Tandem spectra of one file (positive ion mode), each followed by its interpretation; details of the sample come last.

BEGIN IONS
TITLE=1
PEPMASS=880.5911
240.1559 17
250.0429 12
256.1625 15
265.2575 15
339.2856 27 C21H39O3+
339.3112 12
431.0804 14
465.3625 16
472.0286 13
551.5113 12
565.2961 15 C23H50O13P+
575.5041 13 C37H67O4+
577.5145 100 C37H69O4+
578.5165 65
578.5965 16
579.5190 30
664.4796 12
862.5743 13 C45H85NO12P+ (H2O lost)
END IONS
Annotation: Likely formula C45H83O13P ([M+NH4]+, ion C45H87NO13P+). Likely class: Glycerophospholipids. Observed at 8.5 min.

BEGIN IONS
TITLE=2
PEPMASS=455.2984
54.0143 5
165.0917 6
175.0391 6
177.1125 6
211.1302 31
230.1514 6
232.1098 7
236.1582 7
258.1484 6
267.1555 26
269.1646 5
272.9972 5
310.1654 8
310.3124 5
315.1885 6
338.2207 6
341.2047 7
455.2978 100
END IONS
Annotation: Best ion formula, uncertain: C23H44NaO7+. A better scan would help confirm this. Observed at 7.5 min.

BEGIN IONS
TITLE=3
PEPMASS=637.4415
86.0983 12
89.0610 6
132.1011 10 C6H14NO2+
154.1354 7
159.0047 7
199.1759 6
209.1221 6
263.0519 10
280.2478 6
289.1193 7
305.1340 7
319.2214 15 C15H31N2O5+
339.7470 9
341.2071 100
342.2088 28
409.1727 6
543.2776 7
561.2939 12
END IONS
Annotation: Best ion formula, uncertain: C35H61N2O8+. Observed at 7.5 min.

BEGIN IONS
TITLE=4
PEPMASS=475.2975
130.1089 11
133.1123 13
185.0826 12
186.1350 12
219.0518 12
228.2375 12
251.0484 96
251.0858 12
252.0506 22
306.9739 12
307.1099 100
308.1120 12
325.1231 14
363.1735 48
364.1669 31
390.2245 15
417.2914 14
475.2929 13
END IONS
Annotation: Best ion formula, uncertain: C28H44O4P+. Observed at 8.3 min.

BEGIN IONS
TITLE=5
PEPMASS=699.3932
157.1288 13
169.0527 10
211.1287 9 C10H20NaO3+
263.0262 11
315.1083 39 C14H19O8+
357.1849 9
358.1872 11
362.1182 9
394.8642 10
407.2767 46
408.2776 13
454.2072 11
503.2470 11
504.2556 11
504.3472 10
553.3278 12
554.3275 16
699.3943 100 C34H60NaO13+ (precursor)
END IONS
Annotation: Likely formula C34H60O13 ([M+Na]+, ion C34H60NaO13+). Likely class: Fatty Acyls. A better scan would help confirm this. Observed at 7.3 min.
Ranked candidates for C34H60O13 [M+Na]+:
- CCCCCCCC=CC(CC(=O)O)OC(=O)CC(CCCCCCC)OC1OC(C)C(O)C(O)C1OC1OC(C)C(O)C(O)C1O (in silico) (11%)
- not listed (89%)

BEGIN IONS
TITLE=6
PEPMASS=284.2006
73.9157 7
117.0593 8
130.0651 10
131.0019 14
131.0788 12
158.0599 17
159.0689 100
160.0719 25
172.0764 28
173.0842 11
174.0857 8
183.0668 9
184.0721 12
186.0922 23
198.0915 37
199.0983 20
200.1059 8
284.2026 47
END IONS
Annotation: Likely formula C19H25NO ([M+H]+, ion C19H26NO+). Observed at 6.3 min.

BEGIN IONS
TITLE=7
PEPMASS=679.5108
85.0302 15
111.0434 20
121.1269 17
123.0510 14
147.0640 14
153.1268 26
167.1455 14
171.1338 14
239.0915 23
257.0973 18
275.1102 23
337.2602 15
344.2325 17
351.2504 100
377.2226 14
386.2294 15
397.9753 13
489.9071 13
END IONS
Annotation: Unknown. Observed at 7.3 min.

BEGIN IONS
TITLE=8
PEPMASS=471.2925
100.0415 8
114.1028 7 C5H12N3+
129.1058 24
130.0505 9 C5H8NO3+
147.0778 21
155.0837 7 C12H11+
201.1203 11
208.0828 7 C8H10N5O2+
210.1613 7
226.1532 9 C11H20N3O2+
230.1074 11
239.1508 10
244.1289 100 C10H18N3O4+
245.1304 10
265.0191 7
294.1573 7
307.0504 7
438.1754 7
END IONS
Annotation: Likely formula C21H38N6O6 ([M+H]+, ion C21H39N6O6+). A better scan would help confirm this. Observed at 0.7 min.
Ranked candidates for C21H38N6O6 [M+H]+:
- CC(C)C(NC(=O)C(N)CCCCN)C(=O)N1CCCC1C(=O)NC(CCC(N)=O)C(=O)O (in silico) (14%)
- not listed (86%)

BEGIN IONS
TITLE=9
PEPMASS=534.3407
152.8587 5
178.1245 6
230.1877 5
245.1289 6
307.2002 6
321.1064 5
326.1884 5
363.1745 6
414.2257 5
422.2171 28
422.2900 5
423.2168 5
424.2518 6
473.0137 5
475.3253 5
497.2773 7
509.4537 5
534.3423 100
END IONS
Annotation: Not annotated. Observed at 8.6 min.

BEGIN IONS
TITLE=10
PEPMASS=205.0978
91.0559 27
104.0596 9
115.0552 94 C9H7+ (C2H6N2O2 lost)
116.0576 28
117.0589 26
118.0662 76
119.0688 12
130.0673 22
131.0726 10
132.0816 16 C9H10N+ (C2H3NO2 lost)
141.0576 13
142.0651 35 C10H8N+ (CH5NO2 lost)
143.0727 100
144.0778 19
146.0608 14 C9H8NO+ (C2H5NO lost)
155.0590 11 C10H7N2+ (CH6O2 lost)
159.0888 16
170.0577 11
END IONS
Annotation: [M+H]+ of C11H12N2O2; best candidate, uncertain: Tryptophan, NC(Cc1c[nH]c2ccccc12)C(=O)O. Observed at 1.0 min.
Ranked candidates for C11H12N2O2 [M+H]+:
- Tryptophan, NC(Cc1c[nH]c2ccccc12)C(=O)O (51%)
- not listed (49%)

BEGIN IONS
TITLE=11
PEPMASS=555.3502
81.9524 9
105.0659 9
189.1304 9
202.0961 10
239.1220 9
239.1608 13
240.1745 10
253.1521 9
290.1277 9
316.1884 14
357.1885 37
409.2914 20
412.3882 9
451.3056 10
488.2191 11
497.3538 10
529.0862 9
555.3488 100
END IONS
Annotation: Best ion formula, uncertain: C28H52NaO9+. A better scan would help confirm this. Observed at 8.1 min.

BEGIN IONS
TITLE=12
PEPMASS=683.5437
95.0880 5
115.0743 4 C6H11O2+
204.9778 5
351.2605 5
353.2670 100
353.3124 6
354.2706 14
486.2668 6
495.2582 8
496.2642 7
538.3660 7
551.3237 7
598.3903 5
620.3694 5
633.4844 4
663.4434 4
680.4067 7
681.3636 4
END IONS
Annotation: Ion formula C38H76NaO8+; adduct and structure open. A better scan would help confirm this. Observed at 8.5 min.

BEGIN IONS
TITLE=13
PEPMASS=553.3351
155.0591 7
169.0503 7 C8H9O4+
187.0590 13 C8H11O5+
207.2093 9
211.1031 8
211.1308 61
212.1353 15
213.1664 8
264.1624 8
271.2661 7
325.9948 7
342.2436 8
357.1882 41
358.1925 13
394.9118 8
407.2762 50 C22H40NaO5+ (C6H10O4 lost)
408.2868 24
553.3353 100 C28H50NaO9+ (precursor)
END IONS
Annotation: Likely formula C28H50O9 ([M+Na]+, ion C28H50NaO9+). Likely class: Fatty Acyls. A better scan would help confirm this. Observed at 7.8 min.
Ranked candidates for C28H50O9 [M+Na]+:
- CCCCCCC=CCC(CC(=O)OC(CCCCCCC)CC(=O)O)OC1OC(C)C(O)C(O)C1O (11%)
- CCCCCCCC=CC(CC(=O)O)OC(=O)CC(CCCCCCC)OC1OC(C)C(O)C(O)C1O (in silico) (10%)
- not listed (79%)

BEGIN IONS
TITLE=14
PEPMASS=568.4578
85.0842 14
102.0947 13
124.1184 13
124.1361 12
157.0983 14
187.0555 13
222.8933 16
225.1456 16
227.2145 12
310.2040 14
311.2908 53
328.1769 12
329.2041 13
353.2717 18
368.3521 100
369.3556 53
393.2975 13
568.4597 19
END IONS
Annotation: Best ion formula, uncertain: C33H62NO6+. Observed at 8.5 min.

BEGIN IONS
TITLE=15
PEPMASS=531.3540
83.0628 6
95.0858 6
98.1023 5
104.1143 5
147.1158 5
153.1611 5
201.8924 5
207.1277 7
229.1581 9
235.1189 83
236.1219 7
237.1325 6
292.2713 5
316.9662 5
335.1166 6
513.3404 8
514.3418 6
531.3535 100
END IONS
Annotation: Fragments with one fitting formula: 95.0858 C7H11+. Tentative formulas, best first: C29H47N4O5+ (57% of fragment height). Observed at 5.1 min.

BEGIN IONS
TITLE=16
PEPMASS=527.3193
90.0600 11
104.0699 9
153.1245 16 C8H18NaO+
187.0607 14 C8H11O5+
196.1411 9
211.1304 62
281.1340 8 C13H22NaO5+
336.8080 11
341.2258 8 C17H34NaO5+ (C9H14O4 lost)
357.1876 31
358.1935 14
381.2593 41 C20H38NaO5+ (C6H10O4 lost)
381.3034 17
382.2664 24
423.2647 10
438.1177 8
507.1777 8
527.3200 100 C26H48NaO9+ (precursor)
END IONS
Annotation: Likely Rha-C10-C10, CCCCCCCC(CC(=O)O)OC(=O)CC(CCCCCCC)OC1OC(C)C(O)C(O)C1O or a close isomer (C26H48O9, [M+Na]+). Observed at 7.4 min.
Ranked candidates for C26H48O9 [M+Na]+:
- Rha-C10-C10, CCCCCCCC(CC(=O)O)OC(=O)CC(CCCCCCC)OC1OC(C)C(O)C(O)C1O (43%)
- CC1OC(OCCCCCCCCCC(=O)OCCCCCCCCCC(=O)O)C(O)C(O)C1O (5%)
- CCCCCCCCC(OC(=O)CC(CCCCCCC)OC1OC(C)C(O)C(O)C1O)C(=O)O (4%)
- not listed (48%)

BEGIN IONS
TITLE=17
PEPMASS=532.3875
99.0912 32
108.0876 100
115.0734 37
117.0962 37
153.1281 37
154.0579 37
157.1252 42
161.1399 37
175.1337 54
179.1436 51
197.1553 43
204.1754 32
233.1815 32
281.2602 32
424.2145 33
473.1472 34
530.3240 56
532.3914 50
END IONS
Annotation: Fragments with one fitting formula: 161.1399 C6H17N4O+, 153.1281 C10H17O+, 99.0912 C5H11N2+. Observed at 7.9 min.

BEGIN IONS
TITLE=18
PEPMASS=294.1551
44.9675 9
91.0552 8 C7H7+
95.0652 7
103.0549 13 C8H7+ (C4H17NO7 lost)
109.0269 7 C6H5O2+ (C6H19NO5 lost)
110.0705 11
112.0392 13 C5H6NO2+ (C7H18O5 lost)
120.0814 100 C8H10N+ (C4H14O7 lost)
128.1073 27 C7H14NO+ (C5H10O6 lost)
131.0461 8
144.0647 7 C6H10NO3+ (C6H14O4 lost)
168.9802 8
180.1039 8
182.1210 7
194.1191 9
212.1253 11
230.1387 33 C11H20NO4+ (CH2O2 + H2O lost)
258.1349 15 C12H20NO5+ (2 H2O lost)
END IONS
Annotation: Likely formula C12H23NO7 ([M+H]+, ion C12H24NO7+). A better scan would help confirm this. Observed at 0.4 min.
Ranked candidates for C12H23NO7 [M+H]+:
- CC(C)(C)C(N)C(=O)OCC(=O)C(O)C(O)C(O)CO (35%)
- not listed (65%)

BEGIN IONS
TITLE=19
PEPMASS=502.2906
83.0883 13
95.0919 15
120.9697 17
124.9905 10
127.0749 11 C7H11O2+
145.9994 10 C4H5NO3P+
177.1498 11
195.0052 30
254.7870 13
261.1053 11
287.1255 11 C10H24O7P+
289.9146 11
339.2922 43
340.2981 10
353.1825 10 C17H31NaO4P+ (C6H15NO3 lost)
366.0369 11
441.2326 23 C21H39NaO6P+ (C2H7NO lost)
459.2498 100 C21H41NaO7P+ (C2H5N lost)
END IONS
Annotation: Tentatively the lipid LPE 18:1 (C23H46NO7P, [M+Na]+). Observed at 6.9 min.

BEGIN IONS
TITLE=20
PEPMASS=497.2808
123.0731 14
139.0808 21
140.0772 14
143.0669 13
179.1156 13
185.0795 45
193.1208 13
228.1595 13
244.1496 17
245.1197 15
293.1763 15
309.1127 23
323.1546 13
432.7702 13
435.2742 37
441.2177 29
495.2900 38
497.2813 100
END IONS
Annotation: Best ion formula, uncertain: C28H43NaO4P+. This ion alone may not settle the call. Observed at 8.4 min.

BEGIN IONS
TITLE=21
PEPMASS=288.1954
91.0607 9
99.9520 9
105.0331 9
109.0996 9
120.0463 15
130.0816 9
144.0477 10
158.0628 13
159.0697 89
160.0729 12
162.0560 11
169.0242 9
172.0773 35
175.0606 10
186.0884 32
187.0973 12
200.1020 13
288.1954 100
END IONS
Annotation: Ion formula C18H26NO2+; adduct and structure open. Some main peaks are unassigned, so the spectrum may be mixed. Observed at 6.3 min.

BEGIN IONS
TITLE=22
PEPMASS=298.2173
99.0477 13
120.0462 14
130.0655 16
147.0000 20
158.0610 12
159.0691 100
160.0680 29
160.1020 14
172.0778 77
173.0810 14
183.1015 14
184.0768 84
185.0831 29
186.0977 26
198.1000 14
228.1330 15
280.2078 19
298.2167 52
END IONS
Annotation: Fragments with one fitting formula: 130.0655 C9H8N+. Possible markers: 130.0655 (indole methylene). Observed at 7.1 min.

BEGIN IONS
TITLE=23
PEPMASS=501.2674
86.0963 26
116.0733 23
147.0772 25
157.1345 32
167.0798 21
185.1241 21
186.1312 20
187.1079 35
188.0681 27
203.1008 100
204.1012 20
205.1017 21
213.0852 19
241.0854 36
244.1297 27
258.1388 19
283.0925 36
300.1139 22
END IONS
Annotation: Fragments with one fitting formula: 86.0963 C5H12N+. Possible markers: 86.0963 (leucine or isoleucine immonium). Observed at 2.5 min.

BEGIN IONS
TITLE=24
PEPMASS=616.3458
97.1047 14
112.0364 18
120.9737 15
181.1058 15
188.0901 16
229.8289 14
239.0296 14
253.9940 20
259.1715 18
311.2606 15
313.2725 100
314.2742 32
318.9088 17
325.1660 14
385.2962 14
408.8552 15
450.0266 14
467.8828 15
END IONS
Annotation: Best ion formula, uncertain: C27H55NO12P+. Observed at 6.4 min.

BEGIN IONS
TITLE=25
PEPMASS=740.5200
120.9640 32
164.0085 100 C2H8NNaO4P+
239.2388 15
322.2726 18
338.9635 17
409.2565 18
412.2804 17 C19H43NO6P+
440.2086 17
577.5258 36 C34H74O4P+ (C5H2NNaO4 lost)
578.5160 16
597.4800 17
599.5043 58
600.5024 20 C33H72NNaO4P+ (C6H4O4 lost)
603.5350 32
695.4661 24
697.4827 28
698.4847 19
740.5212 47
END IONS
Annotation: Likely formula C39H76NO8P ([M+Na]+, ion C39H76NNaO8P+). Likely class: Glycerophospholipids. Observed at 8.4 min.

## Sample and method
Study organism: Homo sapiens
MS platform: maXis
Preparation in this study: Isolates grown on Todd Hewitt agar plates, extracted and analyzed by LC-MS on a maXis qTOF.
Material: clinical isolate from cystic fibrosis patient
Medium: Todd Hewitt agar
Data set: CF Strains Todd Hewitt Agar
